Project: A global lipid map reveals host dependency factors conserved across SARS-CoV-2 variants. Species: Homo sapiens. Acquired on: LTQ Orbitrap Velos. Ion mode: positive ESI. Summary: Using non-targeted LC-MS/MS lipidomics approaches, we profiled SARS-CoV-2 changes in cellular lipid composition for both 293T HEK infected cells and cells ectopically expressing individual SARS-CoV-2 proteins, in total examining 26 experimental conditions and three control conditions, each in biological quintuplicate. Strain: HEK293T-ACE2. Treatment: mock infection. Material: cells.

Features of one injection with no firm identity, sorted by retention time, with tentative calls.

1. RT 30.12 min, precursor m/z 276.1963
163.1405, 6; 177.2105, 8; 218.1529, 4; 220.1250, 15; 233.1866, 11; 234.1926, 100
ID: Composition C17H26NO2+; not identified further. A better scan would help confirm this. Much of the strong signal is not assigned to this ion.

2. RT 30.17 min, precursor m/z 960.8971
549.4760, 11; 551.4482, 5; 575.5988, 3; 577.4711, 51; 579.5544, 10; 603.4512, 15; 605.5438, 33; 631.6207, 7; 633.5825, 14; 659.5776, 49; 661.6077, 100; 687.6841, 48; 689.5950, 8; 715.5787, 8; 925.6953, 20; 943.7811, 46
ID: Composition C61H118NO6+; not identified further.

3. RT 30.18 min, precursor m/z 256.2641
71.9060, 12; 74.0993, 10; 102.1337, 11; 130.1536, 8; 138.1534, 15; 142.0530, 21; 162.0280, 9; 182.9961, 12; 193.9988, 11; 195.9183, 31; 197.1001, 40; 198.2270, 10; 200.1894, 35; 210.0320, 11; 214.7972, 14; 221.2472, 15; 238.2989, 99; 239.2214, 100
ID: Ion formula probably C16H34NO+. A better scan would help confirm this. Much of the strong signal is not assigned to this ion.
